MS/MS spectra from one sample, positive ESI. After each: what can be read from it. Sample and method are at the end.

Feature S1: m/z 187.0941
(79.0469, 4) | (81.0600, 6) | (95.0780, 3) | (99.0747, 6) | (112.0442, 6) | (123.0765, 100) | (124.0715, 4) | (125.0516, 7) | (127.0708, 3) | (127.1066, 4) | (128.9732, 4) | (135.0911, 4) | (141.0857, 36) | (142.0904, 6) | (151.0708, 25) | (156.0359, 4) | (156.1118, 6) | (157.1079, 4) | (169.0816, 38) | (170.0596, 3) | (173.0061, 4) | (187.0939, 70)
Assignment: Tentative composition C9H15O4+. A better scan would help confirm this. Elutes at 2.2 min.

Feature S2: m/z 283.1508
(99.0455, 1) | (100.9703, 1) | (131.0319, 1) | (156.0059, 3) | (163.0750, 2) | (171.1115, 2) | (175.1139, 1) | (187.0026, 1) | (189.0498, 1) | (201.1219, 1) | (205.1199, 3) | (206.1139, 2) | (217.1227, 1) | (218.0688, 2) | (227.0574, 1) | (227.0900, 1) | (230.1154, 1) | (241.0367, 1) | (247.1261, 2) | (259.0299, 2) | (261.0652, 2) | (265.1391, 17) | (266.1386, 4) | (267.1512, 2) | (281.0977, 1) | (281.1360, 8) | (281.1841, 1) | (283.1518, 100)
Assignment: Losses from the precursor: H2O to 265.1391. Ranked ion formulas (unconfirmed): C10H23N2O7+ 0.29. Elutes at 2.2 min.

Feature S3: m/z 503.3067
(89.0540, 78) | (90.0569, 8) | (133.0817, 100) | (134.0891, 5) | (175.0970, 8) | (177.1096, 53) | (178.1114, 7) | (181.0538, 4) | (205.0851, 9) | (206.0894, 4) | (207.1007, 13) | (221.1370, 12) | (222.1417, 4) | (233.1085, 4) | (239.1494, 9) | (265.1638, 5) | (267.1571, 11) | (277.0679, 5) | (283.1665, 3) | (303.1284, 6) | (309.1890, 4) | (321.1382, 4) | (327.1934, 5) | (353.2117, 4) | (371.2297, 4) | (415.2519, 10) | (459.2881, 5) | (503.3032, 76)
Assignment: Tentative composition C22H47O12+. A better scan would help confirm this. Much of the strong signal is not assigned to this ion. Elutes at 2.3 min.

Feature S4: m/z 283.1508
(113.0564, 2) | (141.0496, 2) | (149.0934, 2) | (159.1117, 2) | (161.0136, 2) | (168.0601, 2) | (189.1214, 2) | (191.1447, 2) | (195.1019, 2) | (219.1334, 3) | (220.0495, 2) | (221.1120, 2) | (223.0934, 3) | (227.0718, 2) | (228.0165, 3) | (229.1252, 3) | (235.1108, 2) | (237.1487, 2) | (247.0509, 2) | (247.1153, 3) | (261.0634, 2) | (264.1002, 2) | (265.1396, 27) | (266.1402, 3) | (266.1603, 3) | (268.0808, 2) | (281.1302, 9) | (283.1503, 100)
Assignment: Tentative composition C15H23O5+. This ion alone may not settle the call. Elutes at 2.2 min.
Peak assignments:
- 283.1503 C15H23O5+ (precursor)
- 265.1396 C15H21O4+ (H2O lost)
- 237.1487 C14H21O3+ (CH2O2 lost)
- 223.0934 C12H15O4+ (C3H8O lost)
- 195.1019 C11H15O3+ (C4H8O2 lost)

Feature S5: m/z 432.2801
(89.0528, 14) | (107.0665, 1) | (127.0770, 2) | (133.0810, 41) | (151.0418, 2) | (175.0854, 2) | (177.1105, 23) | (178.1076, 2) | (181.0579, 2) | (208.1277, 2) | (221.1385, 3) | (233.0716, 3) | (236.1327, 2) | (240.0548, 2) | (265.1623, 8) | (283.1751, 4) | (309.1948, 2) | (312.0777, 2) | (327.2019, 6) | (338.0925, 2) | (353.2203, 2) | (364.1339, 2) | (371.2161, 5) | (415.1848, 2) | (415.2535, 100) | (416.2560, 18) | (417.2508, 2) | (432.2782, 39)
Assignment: Tentative composition C18H42NO10+. This ion alone may not settle the call. Elutes at 2.2 min.
Peak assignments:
- 432.2782 C18H42NO10+ (precursor)
- 415.2535 C18H39O10+ (NH3 lost)
- 327.2019 C14H31O8+ (C4H11NO2 lost)
- 177.1105 C8H17O4+

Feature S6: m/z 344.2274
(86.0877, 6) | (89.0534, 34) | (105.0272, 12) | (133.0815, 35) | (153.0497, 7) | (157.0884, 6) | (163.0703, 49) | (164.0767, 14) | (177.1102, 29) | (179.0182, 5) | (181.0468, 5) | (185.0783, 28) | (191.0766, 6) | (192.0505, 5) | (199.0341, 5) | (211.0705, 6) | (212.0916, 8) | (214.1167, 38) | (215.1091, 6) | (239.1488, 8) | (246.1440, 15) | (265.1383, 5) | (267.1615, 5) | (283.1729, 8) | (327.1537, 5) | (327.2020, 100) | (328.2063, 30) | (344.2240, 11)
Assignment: Likely heptaethylene glycol, OCCOCCOCCOCCOCCOCCOCCO (C14H30O8, [M+NH4]+). Class: Organooxygen compounds. A better scan would help confirm this. Elutes at 2.1 min.
Chance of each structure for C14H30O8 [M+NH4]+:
- heptaethylene glycol, OCCOCCOCCOCCOCCOCCOCCO (0.84)
- other (0.16)
Peak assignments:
- 344.2240 C14H34NO8+ (precursor)
- 327.2020 C14H31O8+ (NH3 lost)
- 283.1729 C12H27O7+ from *OCCOCCOCCOCCOCCOCCO
- 239.1488 C10H23O6+ from *OCCOCCOCCOCCOCCO
- 185.0783 C9H13O4+ (C5H21NO4 lost)
- 177.1102 C8H17O4+ from *CCOCCOCCOCCO

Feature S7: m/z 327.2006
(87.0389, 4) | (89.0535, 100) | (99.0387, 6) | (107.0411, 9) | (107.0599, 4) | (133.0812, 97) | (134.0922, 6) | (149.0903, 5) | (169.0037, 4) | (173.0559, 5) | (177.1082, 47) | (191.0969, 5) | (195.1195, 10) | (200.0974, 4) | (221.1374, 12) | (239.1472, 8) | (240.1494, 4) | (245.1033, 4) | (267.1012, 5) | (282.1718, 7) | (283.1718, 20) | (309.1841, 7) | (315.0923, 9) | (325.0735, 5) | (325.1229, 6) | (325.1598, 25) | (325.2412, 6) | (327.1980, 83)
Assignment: Tentative composition C14H31O8+. A better scan would help confirm this. Much of the strong signal is not assigned to this ion. Elutes at 2.1 min.

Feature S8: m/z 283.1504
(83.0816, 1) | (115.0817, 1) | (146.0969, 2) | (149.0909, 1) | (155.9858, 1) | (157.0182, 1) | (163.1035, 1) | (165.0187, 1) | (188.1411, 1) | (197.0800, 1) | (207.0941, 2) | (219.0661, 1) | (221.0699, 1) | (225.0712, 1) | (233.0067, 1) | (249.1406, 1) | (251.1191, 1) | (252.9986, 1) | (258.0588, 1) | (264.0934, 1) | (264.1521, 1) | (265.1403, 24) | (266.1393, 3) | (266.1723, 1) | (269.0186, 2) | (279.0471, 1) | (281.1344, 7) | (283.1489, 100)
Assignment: Losses from the precursor: H2O to 265.1403. Ranked ion formulas (unconfirmed): C10H23N2O7+ 0.30. Elutes at 2.2 min.

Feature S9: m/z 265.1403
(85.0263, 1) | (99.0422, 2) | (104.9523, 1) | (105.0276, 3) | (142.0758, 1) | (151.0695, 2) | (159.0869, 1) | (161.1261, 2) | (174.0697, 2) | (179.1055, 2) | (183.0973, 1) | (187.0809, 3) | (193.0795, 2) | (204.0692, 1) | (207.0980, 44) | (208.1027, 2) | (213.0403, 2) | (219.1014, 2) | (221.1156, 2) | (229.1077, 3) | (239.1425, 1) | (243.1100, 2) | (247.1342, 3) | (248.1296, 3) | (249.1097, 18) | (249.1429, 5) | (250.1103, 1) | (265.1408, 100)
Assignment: Tentative composition C13H22NaO4+. Elutes at 2.4 min.
Peak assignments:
- 265.1408 C13H22NaO4+ (precursor)
- 249.1097 C12H18NaO4+ (CH4 lost)
- 207.0980 C10H16NaO3+ (C3H6O lost)
- 179.1055 C11H15O2+ (C2H7NaO2 lost)

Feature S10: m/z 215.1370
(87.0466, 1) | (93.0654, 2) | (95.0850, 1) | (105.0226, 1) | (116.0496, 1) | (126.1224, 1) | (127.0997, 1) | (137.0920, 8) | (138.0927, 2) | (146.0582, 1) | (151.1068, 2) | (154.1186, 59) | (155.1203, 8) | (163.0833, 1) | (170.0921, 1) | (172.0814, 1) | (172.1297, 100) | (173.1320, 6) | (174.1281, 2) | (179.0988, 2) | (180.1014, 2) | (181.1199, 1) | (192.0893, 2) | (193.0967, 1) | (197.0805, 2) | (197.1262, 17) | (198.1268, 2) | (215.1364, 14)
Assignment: Tentative composition C10H19N2O3+. A better scan would help confirm this. Much of the strong signal is not assigned to this ion. Elutes at 2.3 min.

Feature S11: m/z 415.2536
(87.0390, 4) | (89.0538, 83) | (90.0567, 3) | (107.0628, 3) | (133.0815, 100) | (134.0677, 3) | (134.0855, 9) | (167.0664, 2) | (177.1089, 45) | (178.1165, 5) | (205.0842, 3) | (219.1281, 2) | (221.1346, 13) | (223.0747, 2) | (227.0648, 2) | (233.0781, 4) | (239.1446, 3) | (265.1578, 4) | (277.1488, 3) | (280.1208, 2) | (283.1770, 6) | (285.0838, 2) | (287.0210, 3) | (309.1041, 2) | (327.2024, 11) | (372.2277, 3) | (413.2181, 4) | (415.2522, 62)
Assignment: Tentative composition C18H39O10+. A better scan would help confirm this. Much of the strong signal is not assigned to this ion. Elutes at 2.2 min.

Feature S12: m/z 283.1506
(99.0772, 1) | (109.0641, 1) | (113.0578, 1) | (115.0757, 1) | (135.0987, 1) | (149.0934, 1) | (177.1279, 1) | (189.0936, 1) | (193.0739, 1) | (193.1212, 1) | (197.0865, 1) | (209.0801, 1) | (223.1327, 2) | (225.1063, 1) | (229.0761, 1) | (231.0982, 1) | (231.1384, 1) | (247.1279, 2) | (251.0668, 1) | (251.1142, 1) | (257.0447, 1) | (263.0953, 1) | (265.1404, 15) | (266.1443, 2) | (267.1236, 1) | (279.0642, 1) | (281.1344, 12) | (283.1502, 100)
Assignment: Losses from the precursor: H2O to 265.1404, 2 H2O to 247.1279. Ranked ion formulas (unconfirmed): C13H24NaO5+ 0.10. Elutes at 2.3 min.

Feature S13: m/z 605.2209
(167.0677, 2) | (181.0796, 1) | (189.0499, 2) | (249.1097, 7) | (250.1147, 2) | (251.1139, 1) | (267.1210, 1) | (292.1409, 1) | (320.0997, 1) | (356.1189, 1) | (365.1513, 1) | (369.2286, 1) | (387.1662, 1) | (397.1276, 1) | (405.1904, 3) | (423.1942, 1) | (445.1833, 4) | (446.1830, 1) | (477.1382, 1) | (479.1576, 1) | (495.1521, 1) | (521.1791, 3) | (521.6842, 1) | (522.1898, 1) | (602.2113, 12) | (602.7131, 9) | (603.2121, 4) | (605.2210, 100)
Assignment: The ion is C28H38NaO13+. Elutes at 2.3 min.

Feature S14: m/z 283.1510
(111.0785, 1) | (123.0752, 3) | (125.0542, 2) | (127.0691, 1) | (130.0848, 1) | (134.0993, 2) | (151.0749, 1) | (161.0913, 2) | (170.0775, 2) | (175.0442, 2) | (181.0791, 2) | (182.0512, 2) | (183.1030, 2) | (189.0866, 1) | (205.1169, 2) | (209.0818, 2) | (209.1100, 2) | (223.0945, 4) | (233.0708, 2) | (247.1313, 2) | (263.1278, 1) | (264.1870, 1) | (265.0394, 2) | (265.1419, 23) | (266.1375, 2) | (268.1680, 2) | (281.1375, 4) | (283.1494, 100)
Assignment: Ranked ion formulas (unconfirmed): C15H23O5+ 0.50. Elutes at 2.3 min.

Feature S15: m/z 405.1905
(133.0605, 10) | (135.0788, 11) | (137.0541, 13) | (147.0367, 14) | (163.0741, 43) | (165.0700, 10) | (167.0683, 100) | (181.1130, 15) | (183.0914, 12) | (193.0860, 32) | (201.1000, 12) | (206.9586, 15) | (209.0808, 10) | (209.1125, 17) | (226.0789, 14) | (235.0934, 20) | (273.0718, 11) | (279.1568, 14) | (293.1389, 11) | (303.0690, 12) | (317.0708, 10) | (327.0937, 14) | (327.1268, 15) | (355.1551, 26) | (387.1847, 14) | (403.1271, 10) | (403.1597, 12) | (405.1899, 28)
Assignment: Tentative composition C22H29O7+. Elutes at 2.4 min.
Peak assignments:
- 405.1899 C22H29O7+ (precursor)
- 355.1551 C21H23O5+ (CH6O2 lost)
- 293.1389 C16H21O5+ (C6H8O2 lost)
- 279.1568 C16H23O4+ (C6H6O3 lost)
- 273.0718 C15H13O5+ (C7H16O2 lost)
- 235.0934 C13H15O4+ (C9H14O3 lost)
- 209.0808 C11H13O4+ (C11H16O3 lost)
- 193.0860 C11H13O3+
- 167.0683 C9H11O3+
- 165.0700 C13H9+
- 163.0741 C10H11O2+
- 135.0788 C9H11O+

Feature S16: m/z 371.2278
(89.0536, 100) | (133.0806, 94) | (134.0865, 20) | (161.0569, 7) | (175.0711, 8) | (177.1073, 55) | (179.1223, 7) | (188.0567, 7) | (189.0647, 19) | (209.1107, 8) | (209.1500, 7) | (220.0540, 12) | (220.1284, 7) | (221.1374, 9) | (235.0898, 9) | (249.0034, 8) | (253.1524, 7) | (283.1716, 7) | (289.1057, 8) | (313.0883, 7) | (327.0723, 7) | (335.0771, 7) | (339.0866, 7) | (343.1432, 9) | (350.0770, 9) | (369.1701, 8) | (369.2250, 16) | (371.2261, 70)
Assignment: Tentative composition C16H35O9+. A better scan would help confirm this. Much of the strong signal is not assigned to this ion. Elutes at 2.2 min.

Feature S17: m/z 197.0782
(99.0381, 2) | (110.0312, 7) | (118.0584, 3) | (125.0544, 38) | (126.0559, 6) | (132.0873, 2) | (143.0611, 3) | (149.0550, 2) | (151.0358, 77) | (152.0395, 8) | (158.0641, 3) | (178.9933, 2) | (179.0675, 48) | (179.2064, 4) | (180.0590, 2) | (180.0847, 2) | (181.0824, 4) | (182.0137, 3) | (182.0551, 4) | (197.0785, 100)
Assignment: Losses from the precursor: H2O to 179.0675, C2H6O to 151.0358. Elutes at 2.1 min.

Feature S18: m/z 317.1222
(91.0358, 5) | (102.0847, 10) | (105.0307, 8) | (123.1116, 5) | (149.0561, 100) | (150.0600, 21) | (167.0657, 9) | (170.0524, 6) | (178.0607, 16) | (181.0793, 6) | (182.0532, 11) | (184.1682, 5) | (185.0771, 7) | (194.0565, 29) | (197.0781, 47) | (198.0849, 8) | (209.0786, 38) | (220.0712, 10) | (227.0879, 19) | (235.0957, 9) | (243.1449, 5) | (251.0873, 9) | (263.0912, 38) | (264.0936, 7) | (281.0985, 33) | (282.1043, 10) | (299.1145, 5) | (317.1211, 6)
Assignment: Ion C14H21O8+, likely [M+H]+ of C14H20O8; structure open. A better scan would help confirm this. Elutes at 2.1 min.
Peak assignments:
- 317.1211 C14H21O8+ (precursor)
- 281.0985 C14H17O6+ (2 H2O lost)
- 263.0912 C14H15O5+ (3 H2O lost)
- 235.0957 C13H15O4+ (CH6O4 lost)
- 209.0786 C11H13O4+ (C3H8O4 lost)
- 197.0781 C10H13O4+ (C4H8O4 lost)

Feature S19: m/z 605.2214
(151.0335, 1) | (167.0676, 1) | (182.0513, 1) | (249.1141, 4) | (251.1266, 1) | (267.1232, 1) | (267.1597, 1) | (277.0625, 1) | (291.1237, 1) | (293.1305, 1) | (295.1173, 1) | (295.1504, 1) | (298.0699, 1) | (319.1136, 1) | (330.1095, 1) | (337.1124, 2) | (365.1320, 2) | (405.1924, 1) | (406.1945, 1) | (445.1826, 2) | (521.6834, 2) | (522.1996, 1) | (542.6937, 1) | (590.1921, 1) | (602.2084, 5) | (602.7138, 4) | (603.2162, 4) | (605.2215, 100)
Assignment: Tentative composition C28H38NaO13+. Elutes at 2.3 min.
Peak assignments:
- 365.1320 C20H22NaO5+
- 295.1173 C15H19O6+
- 291.1237 C16H19O5+
- 267.1597 C15H23O4+
- 267.1232 C14H19O5+
- 167.0676 C7H12NaO3+

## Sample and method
Sample origin: Homo sapiens
MS platform: maXis
Study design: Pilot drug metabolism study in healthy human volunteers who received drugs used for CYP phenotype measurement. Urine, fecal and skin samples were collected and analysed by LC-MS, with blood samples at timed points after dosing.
Clinical group: healthy
Material: skin
Project: DrugMetabolism
